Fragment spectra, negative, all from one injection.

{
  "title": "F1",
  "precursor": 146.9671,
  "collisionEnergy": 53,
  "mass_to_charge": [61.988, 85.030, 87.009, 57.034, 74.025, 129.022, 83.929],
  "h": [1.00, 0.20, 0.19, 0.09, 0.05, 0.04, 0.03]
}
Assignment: Formula: undetermined. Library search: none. The spectrum may be mixed. tR 3.9 min.

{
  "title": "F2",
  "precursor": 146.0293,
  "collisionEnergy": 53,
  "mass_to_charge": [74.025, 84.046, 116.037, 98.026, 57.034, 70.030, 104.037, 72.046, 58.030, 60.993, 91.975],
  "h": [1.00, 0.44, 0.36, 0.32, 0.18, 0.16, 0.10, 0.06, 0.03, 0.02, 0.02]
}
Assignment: Mass differences fit CH4S to 98.026. Formula: undetermined. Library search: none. The spectrum may be mixed. tR 3.9 min.

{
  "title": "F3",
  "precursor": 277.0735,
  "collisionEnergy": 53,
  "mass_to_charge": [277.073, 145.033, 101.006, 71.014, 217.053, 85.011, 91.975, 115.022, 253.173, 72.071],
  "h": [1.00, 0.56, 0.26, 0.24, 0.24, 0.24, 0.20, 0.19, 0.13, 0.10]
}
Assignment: Mass differences fit C2H4O2 to 217.053, C5H8O4 to 145.033, C6H10O5 to 115.022. Formula: undetermined. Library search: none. tR 3.9 min.

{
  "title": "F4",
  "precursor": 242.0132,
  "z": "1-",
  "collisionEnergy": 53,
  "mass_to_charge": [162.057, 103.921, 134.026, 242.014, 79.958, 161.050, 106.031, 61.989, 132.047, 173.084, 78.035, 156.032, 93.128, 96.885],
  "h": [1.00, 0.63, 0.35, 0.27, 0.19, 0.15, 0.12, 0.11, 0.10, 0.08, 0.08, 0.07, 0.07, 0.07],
  "annotation": ["C9H8NO2- loss of SO3", "", "C7H4NO2-", "C9H8NO5S- (precursor)", "", "C9H7NO2-•", "C6H4NO-", "", "", "", "C5H4N-", "", "", ""]
}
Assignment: Best ion formula, uncertain: C9H8NO5S-. Confidence 0.82. tR 3.9 min.

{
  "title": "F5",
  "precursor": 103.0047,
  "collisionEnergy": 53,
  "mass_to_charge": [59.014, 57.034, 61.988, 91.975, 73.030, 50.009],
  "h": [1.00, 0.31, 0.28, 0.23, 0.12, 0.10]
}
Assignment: Formula: undetermined. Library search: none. The spectrum may be mixed. tR 3.9 min.

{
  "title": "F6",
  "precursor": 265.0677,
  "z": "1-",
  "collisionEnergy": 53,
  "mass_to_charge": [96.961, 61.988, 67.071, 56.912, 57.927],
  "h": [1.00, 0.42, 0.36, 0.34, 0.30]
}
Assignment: Best ion formula, uncertain: C8H13N2O8-. This scan alone may not settle the call. Much of the strong signal is not assigned to this ion. tR 3.9 min.

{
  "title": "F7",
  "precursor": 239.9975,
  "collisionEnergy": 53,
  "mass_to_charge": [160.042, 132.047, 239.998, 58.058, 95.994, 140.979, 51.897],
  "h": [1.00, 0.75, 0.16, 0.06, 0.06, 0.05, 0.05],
  "annotation": ["C9H6NO2- loss of SO3", "C8H6NO-", "C9H6NO5S- (precursor)", "", "", "", ""]
}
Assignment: Best ion formula, uncertain: C9H6NO5S-. This scan alone may not settle the call. Confidence 0.73. tR 3.9 min.

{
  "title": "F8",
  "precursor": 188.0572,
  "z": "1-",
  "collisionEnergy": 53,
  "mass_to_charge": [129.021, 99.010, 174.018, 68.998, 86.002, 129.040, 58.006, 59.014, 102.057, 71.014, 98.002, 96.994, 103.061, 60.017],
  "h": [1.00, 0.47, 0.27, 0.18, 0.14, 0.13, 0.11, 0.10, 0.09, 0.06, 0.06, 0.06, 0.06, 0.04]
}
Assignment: Formula: undetermined. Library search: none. tR 3.9 min.

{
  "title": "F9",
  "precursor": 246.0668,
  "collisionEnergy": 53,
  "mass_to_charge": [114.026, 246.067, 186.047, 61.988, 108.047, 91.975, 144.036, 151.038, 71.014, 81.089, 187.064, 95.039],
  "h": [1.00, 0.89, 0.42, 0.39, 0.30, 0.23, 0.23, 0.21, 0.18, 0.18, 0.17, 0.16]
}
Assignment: Mass differences fit C2H4O2 to 186.047, C5H8O4 to 114.026. Formula: undetermined. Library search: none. tR 3.9 min.

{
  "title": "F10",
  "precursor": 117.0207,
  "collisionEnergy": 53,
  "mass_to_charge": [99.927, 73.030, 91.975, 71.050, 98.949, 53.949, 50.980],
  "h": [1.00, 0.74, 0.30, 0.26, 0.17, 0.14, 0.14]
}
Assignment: Formula: undetermined. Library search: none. tR 4.0 min.

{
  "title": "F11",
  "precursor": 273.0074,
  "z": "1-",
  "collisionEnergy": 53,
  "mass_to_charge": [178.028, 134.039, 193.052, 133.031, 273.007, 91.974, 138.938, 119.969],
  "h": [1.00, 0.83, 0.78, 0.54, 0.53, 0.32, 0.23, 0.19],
  "annotation": ["C9H6O4-•", "C8H6O2-•", "C10H9O4- loss of SO3", "", "C10H9O7S- (precursor)", "", "", ""]
}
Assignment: Best ion formula, uncertain: C10H9O7S-. This scan alone may not settle the call. Confidence 0.69. tR 4.0 min.
Ranked candidates for C10H10O7S [M-H]-: ferulic acid 4-sulfate, COc1cc(C=CC(=O)O)ccc1OS(=O)(=O)O (27%) | Isoferulic acid 3-sulfate, COc1ccc(C=CC(=O)O)cc1OS(=O)(=O)O (3%) | none of these (70%)

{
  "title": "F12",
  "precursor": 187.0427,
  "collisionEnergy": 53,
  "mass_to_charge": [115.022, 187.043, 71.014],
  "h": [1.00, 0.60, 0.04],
  "annotation": ["C5H7OS- loss of C3H4O2", "C8H11O3S- (precursor)", "C3H3O2-"]
}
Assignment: Likely formula C8H12O3S ([M-H]-, ion C8H11O3S-). This scan alone may not settle the call. Confidence 0.75. tR 4.0 min.

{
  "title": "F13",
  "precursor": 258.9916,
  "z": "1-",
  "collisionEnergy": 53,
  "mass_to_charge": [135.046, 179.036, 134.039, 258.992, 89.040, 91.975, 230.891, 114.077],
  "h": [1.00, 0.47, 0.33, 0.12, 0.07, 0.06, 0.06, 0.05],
  "annotation": ["C8H7O2-", "C9H7O4- loss of SO3", "", "C9H7O7S- (precursor)", "C7H5-", "", "", ""]
}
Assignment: Best ion formula, uncertain: C9H7O7S-. This spectrum alone may not be enough to confirm it. Confidence 0.81. tR 4.0 min.
Ranked candidates for C9H8O7S [M-H]-: caffeic acid 3-sulfate, O=C(O)C=Cc1ccc(O)c(OS(=O)(=O)O)c1 (9%) | Caffeic acid 4-O-sulfate, O=C(O)C=Cc1ccc(OS(=O)(=O)O)c(O)c1 (8%) | none of these (83%)

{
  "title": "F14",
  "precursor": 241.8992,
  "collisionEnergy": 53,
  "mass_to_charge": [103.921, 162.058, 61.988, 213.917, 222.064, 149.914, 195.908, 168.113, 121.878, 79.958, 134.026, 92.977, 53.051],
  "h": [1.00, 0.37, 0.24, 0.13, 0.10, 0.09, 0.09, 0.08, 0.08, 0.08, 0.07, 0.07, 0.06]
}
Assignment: Likely inorganic or metal-containing ion. This scan alone may not settle the call. Confidence 0.78. tR 4.0 min.

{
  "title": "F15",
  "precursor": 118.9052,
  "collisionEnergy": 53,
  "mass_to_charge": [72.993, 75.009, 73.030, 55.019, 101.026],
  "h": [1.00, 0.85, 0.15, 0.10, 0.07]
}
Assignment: Formula: undetermined. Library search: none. The spectrum may be mixed. tR 4.0 min.

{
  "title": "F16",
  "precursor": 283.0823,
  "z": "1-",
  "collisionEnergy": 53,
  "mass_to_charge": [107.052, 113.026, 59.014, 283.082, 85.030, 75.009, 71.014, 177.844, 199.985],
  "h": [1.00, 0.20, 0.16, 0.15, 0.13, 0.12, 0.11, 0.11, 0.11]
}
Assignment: Likely formula C13H16O7 ([M-H]-, ion C13H15O7-). tR 4.1 min.

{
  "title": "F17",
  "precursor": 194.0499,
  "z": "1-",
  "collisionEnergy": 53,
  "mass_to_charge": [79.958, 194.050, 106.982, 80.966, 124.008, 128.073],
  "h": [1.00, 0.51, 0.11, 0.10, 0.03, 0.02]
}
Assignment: Likely inorganic or metal-containing ion. Confidence 0.80. tR 4.1 min.

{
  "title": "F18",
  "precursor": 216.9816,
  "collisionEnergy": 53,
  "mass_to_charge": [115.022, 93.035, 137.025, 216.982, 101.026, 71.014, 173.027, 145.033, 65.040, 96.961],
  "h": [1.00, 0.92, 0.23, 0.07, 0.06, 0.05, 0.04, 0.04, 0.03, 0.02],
  "annotation": ["", "C6H5O-", "C7H5O3- loss of SO3", "C7H5O6S- (precursor)", "C4H5O3-", "C3H3O2-", "", "", "", ""]
}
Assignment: Best ion formula, uncertain: C7H5O6S-. Likely class: Organic sulfuric acids and derivatives. Confidence 0.82. The spectrum may be mixed. tR 4.1 min.

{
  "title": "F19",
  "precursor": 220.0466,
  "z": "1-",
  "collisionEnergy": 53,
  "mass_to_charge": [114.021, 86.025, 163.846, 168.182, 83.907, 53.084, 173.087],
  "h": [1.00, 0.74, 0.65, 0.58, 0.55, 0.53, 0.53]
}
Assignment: Best ion formula, uncertain: C7H10NO7-. This scan alone may not settle the call. Much of the strong signal is not assigned to this ion. tR 4.1 min.

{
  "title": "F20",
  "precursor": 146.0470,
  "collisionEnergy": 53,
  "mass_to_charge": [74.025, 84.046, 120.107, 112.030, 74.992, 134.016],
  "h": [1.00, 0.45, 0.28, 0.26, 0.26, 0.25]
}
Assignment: Formula: undetermined. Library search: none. tR 4.1 min.

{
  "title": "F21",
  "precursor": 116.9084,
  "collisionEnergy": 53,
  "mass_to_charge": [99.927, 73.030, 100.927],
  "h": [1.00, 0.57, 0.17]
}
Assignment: Likely inorganic or metal-containing ion. This scan alone may not settle the call. Confidence 0.78. The spectrum may be mixed. tR 4.1 min.

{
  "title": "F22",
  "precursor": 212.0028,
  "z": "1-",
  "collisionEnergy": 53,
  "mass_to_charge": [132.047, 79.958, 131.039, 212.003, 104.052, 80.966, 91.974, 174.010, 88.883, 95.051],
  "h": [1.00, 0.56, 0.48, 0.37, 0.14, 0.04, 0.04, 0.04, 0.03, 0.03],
  "annotation": ["C8H6NO- loss of SO3", "", "C8H5NO-•", "C8H6NO4S- (precursor)", "C7H6N-", "HO3S-", "", "", "", ""]
}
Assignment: Best ion formula, uncertain: C8H6NO4S-. This scan alone may not settle the call. Confidence 0.65. tR 4.2 min.

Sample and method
Organism or sample type: Rattus norvegicus
Mass spectrometer: Thermo Q Exactive Orbitrap
Study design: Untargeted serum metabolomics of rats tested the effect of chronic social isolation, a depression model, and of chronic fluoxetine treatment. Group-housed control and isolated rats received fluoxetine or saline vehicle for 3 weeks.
Run details: time: 3 weeks treatment; dose: 15 mg/kg/day; treatment: fluoxetine; material: serum; health: control (group housed)
Study: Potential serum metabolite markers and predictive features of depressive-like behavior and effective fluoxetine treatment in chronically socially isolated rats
